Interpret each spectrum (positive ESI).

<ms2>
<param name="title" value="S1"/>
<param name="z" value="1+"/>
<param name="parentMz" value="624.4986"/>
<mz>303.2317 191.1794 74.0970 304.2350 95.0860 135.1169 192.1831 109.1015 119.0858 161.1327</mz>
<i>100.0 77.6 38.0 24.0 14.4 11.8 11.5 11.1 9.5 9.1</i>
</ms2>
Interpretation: Tentative composition C40H66NO4+. Observed at 643 s.
Fragment ions: 95.0860 C7H11+; 109.1015 C8H13+; 119.0858 C9H11+; 135.1169 C10H15+; 161.1327 C12H17+; 191.1794 C14H23+; 303.2317 C20H31O2+

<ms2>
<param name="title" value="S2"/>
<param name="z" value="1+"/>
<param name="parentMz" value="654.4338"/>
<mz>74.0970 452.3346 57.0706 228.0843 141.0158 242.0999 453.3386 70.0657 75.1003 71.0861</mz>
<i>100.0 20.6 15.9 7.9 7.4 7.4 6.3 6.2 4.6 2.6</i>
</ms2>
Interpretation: Low-mass fragments fit 74.0970 C4H12N+, 70.0657 C4H8N+. Observed at 637 s.

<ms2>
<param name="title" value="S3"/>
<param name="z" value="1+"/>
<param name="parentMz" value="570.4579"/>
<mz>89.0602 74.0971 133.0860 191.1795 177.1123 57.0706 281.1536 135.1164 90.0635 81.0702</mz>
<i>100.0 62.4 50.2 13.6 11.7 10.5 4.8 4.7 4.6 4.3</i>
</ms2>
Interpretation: Tentative composition C29H64NO9+. Likely class: Organooxygen compounds. Observed at 639 s.
Fragment ions: 57.0706 C4H9+; 81.0702 C6H9+; 89.0602 C4H9O2+; 135.1164 C10H15+; 177.1123 C8H17O4+; 191.1795 C14H23+

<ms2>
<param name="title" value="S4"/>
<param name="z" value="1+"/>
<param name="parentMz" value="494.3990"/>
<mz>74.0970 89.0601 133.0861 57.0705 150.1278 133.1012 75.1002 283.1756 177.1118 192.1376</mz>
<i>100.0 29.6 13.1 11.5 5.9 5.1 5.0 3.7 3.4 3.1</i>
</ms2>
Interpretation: Tentative composition C33H52NO2+. Observed at 626 s.
Fragment ions: 57.0705 C4H9+; 74.0970 C4H12N+; 150.1278 C10H16N+

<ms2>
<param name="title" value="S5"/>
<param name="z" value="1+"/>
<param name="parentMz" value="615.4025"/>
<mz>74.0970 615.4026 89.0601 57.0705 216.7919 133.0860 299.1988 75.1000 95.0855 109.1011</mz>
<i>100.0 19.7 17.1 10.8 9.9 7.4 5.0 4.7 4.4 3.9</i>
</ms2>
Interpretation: Tentative composition C38H56NaO5+. This ion alone may not settle the call. Much of the strong signal is not assigned to this ion. Observed at 631 s.

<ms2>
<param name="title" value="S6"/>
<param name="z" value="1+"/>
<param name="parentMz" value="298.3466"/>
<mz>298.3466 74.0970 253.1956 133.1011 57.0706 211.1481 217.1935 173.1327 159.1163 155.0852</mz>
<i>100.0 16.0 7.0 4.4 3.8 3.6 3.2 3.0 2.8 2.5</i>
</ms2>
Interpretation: Composition C20H44N+; not identified further. Observed at 625 s.

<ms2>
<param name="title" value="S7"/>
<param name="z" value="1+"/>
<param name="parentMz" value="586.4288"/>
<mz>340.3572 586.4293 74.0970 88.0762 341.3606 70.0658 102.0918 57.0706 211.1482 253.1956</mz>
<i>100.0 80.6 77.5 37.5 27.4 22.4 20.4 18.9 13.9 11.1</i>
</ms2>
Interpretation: Ranked ion formulas (unconfirmed): C30H61NNaO8+ (72% of fragment height). Low-mass fragments fit 102.0918 C5H12NO+, 88.0762 C4H10NO+, 74.0970 C4H12N+. Observed at 637 s.

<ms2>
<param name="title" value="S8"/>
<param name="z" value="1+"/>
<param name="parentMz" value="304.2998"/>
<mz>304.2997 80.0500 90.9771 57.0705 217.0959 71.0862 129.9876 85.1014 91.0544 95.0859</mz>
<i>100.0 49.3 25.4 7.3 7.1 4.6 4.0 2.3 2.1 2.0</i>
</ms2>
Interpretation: [M]+ of C21H38N; a weak lead is Cetylpyridinium, CCCCCCCCCCCCCCCC[n+]1ccccc1 or something close to it. Likely class: Pyridines and derivatives. Observed at 622 s.
Structure candidates for C21H38N [M]+, most likely first: Cetylpyridinium, CCCCCCCCCCCCCCCC[n+]1ccccc1 55%; other 45%
Fragment ions: 57.0705 C4H9+; 71.0862 C5H11+; 80.0500 C5H6N+; 85.1014 C6H13+; 91.0544 C7H7+; 95.0859 C7H11+; 304.2997 C21H38N+ (precursor)

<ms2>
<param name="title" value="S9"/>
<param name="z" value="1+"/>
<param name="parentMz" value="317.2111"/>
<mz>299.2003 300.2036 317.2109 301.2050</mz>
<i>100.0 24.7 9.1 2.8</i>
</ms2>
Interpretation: Ion C20H29O3+, likely [M+H]+ of C20H28O3; structure open. Observed at 622 s.
Fragment ions: 299.2003 C20H27O2+ (H2O lost); 317.2109 C20H29O3+ (precursor)

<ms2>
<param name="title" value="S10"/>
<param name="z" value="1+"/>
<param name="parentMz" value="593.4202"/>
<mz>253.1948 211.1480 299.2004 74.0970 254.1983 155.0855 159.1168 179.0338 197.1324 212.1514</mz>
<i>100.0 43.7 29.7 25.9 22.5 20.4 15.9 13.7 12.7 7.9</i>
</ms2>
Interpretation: Low-mass fragments fit 159.1168 C12H15+, 155.0855 C12H11+, 74.0970 C4H12N+. Observed at 619 s.

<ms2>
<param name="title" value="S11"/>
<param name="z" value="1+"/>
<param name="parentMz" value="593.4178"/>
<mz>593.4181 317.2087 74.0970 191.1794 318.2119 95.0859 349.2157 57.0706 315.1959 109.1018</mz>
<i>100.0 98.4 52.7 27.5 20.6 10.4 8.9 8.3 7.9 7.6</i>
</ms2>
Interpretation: Low-mass fragments fit 109.1018 C8H13+, 95.0859 C7H11+, 74.0970 C4H12N+. Observed at 640 s.

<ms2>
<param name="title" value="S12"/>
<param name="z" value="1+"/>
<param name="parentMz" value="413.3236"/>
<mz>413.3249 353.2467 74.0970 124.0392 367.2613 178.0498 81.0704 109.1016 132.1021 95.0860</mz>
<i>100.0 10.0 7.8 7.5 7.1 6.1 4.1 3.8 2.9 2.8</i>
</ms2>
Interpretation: Tentative composition C22H46NaO5+. This ion alone may not settle the call. Observed at 615 s.

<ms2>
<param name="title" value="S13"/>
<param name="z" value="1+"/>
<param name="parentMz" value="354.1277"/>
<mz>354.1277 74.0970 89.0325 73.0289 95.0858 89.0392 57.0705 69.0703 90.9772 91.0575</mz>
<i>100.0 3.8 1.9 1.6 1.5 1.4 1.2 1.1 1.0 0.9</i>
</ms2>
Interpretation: Low-mass fragments fit 95.0858 C7H11+, 89.0392 C7H5+, 74.0970 C4H12N+, 73.0289 C3H5O2+, 69.0703 C5H9+, 57.0705 C4H9+. Observed at 630 s.

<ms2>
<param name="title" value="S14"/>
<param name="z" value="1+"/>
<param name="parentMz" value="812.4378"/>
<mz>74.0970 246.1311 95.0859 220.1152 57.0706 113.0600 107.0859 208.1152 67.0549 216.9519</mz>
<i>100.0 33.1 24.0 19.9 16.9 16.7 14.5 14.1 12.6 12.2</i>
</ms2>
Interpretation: Low-mass fragments fit 113.0600 C6H9O2+, 107.0859 C8H11+, 95.0859 C7H11+, 74.0970 C4H12N+. Observed at 637 s.

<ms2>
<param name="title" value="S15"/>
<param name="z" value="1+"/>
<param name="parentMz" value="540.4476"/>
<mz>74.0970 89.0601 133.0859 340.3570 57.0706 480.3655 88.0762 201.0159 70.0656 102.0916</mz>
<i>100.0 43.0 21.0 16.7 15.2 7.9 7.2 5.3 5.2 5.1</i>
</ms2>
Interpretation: Composition C28H62NO8+; not identified further. Likely class: Organooxygen compounds. This scan alone may not settle the call. Observed at 627 s.
Fragment ions: 57.0706 C4H9+

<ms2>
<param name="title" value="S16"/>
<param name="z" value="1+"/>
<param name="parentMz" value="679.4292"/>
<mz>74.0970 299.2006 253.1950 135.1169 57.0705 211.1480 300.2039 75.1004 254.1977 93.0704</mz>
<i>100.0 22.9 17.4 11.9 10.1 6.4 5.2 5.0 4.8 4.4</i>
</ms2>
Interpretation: Low-mass fragments fit 135.1169 C10H15+, 74.0970 C4H12N+. Observed at 621 s.

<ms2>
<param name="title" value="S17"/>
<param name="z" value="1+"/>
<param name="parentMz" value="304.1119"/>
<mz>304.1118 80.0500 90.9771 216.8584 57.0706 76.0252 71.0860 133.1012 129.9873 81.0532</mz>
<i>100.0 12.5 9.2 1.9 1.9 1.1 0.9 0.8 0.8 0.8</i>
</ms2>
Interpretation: Low-mass fragments fit 80.0500 C5H6N+, 71.0860 C5H11+. Observed at 619 s.

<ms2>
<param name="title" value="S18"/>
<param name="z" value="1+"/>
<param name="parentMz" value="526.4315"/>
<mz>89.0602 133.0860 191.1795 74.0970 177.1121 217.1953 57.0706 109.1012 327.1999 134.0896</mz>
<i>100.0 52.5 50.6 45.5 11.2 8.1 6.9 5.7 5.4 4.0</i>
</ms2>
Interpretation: Tentative composition C27H60NO8+. Observed at 643 s.
Fragment ions: 57.0706 C4H9+; 109.1012 C8H13+; 191.1795 C14H23+; 217.1953 C16H25+

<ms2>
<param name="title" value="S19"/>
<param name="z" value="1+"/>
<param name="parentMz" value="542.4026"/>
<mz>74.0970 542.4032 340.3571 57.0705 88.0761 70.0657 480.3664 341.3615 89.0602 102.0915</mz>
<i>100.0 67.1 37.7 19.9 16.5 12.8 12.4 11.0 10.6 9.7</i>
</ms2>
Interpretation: Low-mass fragments fit 102.0915 C5H12NO+, 89.0602 C4H9O2+, 88.0761 C4H10NO+, 74.0970 C4H12N+, 70.0657 C4H8N+. Observed at 638 s.

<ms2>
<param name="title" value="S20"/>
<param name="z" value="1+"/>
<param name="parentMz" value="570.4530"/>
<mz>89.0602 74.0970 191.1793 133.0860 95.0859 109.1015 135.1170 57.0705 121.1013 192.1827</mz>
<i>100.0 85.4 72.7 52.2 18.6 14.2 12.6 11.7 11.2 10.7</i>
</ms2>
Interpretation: Low-mass fragments fit 135.1170 C10H15+, 109.1015 C8H13+, 95.0859 C7H11+, 89.0602 C4H9O2+, 74.0970 C4H12N+, 57.0705 C4H9+. Often a marker: 89.0602 (polyethylene glycol unit); isomers are possible. Observed at 633 s.

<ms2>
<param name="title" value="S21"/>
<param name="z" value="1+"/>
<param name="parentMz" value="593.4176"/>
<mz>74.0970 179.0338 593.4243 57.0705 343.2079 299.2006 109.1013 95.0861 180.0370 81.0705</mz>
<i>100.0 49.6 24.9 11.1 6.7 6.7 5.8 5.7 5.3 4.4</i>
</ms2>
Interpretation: Low-mass fragments fit 109.1013 C8H13+, 95.0861 C7H11+, 74.0970 C4H12N+. Observed at 626 s.

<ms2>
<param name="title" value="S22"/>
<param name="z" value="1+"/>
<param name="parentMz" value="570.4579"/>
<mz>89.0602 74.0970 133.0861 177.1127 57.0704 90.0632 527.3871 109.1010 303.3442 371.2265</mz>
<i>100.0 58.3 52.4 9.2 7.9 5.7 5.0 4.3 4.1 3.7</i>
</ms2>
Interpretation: Tentative composition C29H64NO9+. Observed at 644 s.
Fragment ions: 57.0704 C4H9+; 89.0602 C4H9O2+; 109.1010 C8H13+; 177.1127 C8H17O4+

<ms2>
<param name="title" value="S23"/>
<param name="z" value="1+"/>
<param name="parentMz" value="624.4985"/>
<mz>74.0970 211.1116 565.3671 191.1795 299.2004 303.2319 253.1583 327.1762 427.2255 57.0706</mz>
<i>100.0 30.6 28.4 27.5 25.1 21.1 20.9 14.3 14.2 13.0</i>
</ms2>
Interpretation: Tentative composition C40H66NO4+. Observed at 637 s.
Fragment ions: 57.0706 C4H9+; 74.0970 C4H12N+; 191.1795 C14H23+; 211.1116 C15H15O+; 253.1583 C18H21O+; 299.2004 C20H27O2+; 303.2319 C20H31O2+

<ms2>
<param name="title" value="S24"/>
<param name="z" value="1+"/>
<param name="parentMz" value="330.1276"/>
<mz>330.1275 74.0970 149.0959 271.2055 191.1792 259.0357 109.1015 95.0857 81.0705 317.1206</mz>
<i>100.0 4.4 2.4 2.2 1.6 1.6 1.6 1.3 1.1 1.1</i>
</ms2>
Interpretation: Low-mass fragments fit 109.1015 C8H13+, 95.0857 C7H11+, 81.0705 C6H9+, 74.0970 C4H12N+. Observed at 630 s.

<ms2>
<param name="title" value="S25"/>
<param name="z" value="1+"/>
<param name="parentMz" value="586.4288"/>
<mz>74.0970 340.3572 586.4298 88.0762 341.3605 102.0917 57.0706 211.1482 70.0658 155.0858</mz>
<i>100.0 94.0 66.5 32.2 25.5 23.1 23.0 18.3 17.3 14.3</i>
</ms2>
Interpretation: Ranked ion formulas (unconfirmed): C36H60NO3S+ (69% of fragment height). Top candidate: [M+H]+ of C36H59NO3S. Under C36H60NO3S+: assigned ions: 340.3572 C22H46NO+, 211.1482 C16H19+, 155.0858 C12H11+, 102.0917 C5H12NO+, 88.0762 C4H10NO+, 74.0970 C4H12N+, 70.0658 C4H8N+, 57.0706 C4H9+. Observed at 632 s.

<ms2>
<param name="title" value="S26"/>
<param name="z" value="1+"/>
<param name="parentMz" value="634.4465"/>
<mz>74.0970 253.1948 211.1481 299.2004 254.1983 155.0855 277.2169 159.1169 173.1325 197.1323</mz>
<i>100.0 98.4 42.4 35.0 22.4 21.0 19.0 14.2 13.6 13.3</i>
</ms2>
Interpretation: Tentative composition C40H60NO5+. Observed at 619 s.
Fragment ions: 155.0855 C12H11+; 159.1169 C12H15+; 173.1325 C13H17+; 197.1323 C15H17+; 211.1481 C16H19+; 253.1948 C19H25+; 277.2169 C18H29O2+; 299.2004 C20H27O2+

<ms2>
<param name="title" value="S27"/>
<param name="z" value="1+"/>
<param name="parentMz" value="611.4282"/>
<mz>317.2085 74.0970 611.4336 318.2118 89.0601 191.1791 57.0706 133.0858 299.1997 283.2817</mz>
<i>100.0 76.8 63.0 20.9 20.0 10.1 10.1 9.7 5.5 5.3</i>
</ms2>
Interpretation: Low-mass fragments fit 89.0601 C4H9O2+, 74.0970 C4H12N+. Often a marker: 89.0601 (polyethylene glycol unit); isomers are possible. Observed at 629 s.

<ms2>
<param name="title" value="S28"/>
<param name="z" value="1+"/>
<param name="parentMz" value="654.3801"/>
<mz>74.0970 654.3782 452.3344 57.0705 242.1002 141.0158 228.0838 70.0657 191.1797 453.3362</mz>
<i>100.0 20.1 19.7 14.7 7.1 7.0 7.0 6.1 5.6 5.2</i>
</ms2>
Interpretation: Low-mass fragments fit 74.0970 C4H12N+, 70.0657 C4H8N+. Observed at 644 s.

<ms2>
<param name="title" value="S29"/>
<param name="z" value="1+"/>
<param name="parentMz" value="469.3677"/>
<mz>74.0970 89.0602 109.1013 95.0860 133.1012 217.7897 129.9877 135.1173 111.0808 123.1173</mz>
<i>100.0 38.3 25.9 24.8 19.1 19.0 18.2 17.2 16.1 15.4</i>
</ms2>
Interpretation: Composition C31H49O3+; not identified further. Observed at 629 s.
Fragment ions: 95.0860 C7H11+; 109.1013 C8H13+; 111.0808 C7H11O+; 123.1173 C9H15+; 135.1173 C10H15+

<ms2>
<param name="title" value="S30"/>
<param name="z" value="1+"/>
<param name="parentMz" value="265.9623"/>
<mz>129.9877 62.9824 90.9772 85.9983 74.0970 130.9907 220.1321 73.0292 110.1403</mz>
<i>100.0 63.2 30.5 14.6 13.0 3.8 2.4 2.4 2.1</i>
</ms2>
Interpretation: Likely inorganic or metal-containing ion. Observed at 644 s.

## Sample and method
Source given for the study: environmental samples
Instrument: Q Exactive HF
Study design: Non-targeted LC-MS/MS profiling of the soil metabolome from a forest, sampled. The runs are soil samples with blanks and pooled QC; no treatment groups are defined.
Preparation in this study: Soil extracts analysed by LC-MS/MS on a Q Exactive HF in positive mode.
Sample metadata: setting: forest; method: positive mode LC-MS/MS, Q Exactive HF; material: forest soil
Data set: Tuebingen Forest Soil Meta-Metabolome
Keywords: Soil, Meta-Metabolome
MassIVE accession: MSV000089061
